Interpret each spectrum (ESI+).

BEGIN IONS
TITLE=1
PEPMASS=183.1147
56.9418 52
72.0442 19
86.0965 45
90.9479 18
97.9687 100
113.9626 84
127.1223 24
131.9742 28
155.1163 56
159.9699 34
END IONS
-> Ion formula probably C9H15N2O2+. The call may need more than this one scan. Much of the strong signal is not assigned to this ion. Retention 1.9 min.

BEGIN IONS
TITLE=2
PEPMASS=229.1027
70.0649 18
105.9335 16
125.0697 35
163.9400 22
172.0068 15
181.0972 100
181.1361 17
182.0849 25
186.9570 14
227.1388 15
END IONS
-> Ion formula probably C10H17N2O2S+. Much of the strong signal is not assigned to this ion. Retention 1.7 min.

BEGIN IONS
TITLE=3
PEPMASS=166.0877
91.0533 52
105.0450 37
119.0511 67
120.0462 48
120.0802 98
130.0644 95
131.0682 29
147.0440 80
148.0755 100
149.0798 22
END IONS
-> Ion C9H12NO2+, likely [M+H]+ of C9H11NO2; structure open. Much of the strong signal is not assigned to this ion. Retention 2.2 min.

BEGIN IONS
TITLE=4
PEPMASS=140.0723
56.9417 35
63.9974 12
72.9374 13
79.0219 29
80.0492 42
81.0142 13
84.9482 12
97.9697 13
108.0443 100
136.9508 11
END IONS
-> Ion C7H10NO2+, likely [M+H]+ of C7H9NO2; structure open. Retention 2.0 min.

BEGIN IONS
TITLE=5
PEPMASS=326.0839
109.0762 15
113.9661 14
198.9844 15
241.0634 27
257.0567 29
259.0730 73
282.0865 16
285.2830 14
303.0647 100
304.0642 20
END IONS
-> By mass alone: 109.0762 C6H9N2+. No confident formula. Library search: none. Retention 1.7 min.

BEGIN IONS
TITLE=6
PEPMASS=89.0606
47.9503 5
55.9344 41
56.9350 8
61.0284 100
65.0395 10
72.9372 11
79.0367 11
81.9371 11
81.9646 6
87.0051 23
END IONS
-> Ion formula probably C4H9O2+. The call may need more than this one scan. Much of the strong signal is not assigned to this ion. Retention 2.0 min.

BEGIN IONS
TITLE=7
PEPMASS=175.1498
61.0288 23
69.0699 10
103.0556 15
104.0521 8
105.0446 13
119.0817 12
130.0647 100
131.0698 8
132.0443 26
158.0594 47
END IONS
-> Ion formula probably C13H19+. Much of the strong signal is not assigned to this ion. Retention 2.0 min.

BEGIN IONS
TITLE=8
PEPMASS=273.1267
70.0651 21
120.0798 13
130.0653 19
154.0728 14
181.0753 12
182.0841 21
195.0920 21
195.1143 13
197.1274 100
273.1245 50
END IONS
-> Ion formula probably C15H17N2O3+. Retention 1.6 min.
Annotated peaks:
70.0651 C4H8N+
120.0798 C8H10N+
130.0653 C9H8N+
154.0728 C7H10N2O2+•
181.0753 C12H9N2+ loss of C3H8O3
182.0841 C12H10N2+•
195.0920 C13H11N2+ loss of C2H6O3
273.1245 precursor

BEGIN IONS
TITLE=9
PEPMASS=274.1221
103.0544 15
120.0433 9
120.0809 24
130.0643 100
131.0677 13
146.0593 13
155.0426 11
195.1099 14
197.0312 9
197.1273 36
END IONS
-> By mass alone: 130.0643 C9H8N+, 120.0809 C8H10N+, 103.0544 C8H7+. Often a marker: 130.0643 (indole methylene), 120.0809 (phenylalanine immonium); isomers are possible. No confident formula. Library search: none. Retention 1.5 min.

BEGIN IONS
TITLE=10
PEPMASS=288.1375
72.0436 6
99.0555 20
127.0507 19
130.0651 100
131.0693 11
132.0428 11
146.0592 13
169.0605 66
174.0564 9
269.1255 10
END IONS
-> By mass alone: 130.0651 C9H8N+, 99.0555 C4H7N2O+, 72.0436 C3H6NO+. Often a marker: 130.0651 (indole methylene); isomers are possible. Ranked ion formulas (unconfirmed): C15H18N3O3+ 0.45. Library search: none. Retention 1.7 min.

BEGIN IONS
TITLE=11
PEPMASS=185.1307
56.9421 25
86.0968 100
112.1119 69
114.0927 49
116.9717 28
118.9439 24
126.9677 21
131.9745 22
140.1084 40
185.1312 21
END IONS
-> Ion C9H17N2O2+, likely [M+H]+ of C9H16N2O2; structure open. Retention 1.6 min.

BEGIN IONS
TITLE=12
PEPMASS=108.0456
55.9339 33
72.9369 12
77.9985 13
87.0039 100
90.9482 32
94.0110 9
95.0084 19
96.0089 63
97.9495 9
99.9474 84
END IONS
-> Ion formula probably C6H6NO+. Possibly formed in the source. Much of the strong signal is not assigned to this ion. Retention 2.1 min.

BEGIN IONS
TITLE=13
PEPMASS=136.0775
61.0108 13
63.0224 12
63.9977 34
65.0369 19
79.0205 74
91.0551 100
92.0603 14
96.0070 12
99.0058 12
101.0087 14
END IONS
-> Composition C8H10NO+; not identified further. Much of the strong signal is not assigned to this ion. Retention 2.0 min.

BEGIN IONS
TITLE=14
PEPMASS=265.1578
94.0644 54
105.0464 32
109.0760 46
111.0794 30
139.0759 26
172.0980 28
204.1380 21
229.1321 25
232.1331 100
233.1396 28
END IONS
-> Composition C14H21N2O3+; not identified further. Retention 2.0 min.
Annotated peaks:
94.0644 C6H8N+
109.0760 C6H9N2+
111.0794 C7H11O+
139.0759 C8H11O2+
172.0980 C11H12N2+•
204.1380 C13H18NO+ loss of CH3NO2
229.1321 C14H17N2O+ loss of 2 H2O

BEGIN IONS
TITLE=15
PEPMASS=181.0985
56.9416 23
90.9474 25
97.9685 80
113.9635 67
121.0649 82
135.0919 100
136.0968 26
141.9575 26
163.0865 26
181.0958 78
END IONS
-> Composition C9H13N2O2+; not identified further. Retention 1.8 min.

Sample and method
Acquired on: Xevo G2 Q-Tof
Run type: medium control
Treatment: SAHA (HDAC inhibitor)
Data set: Stachybotrys at
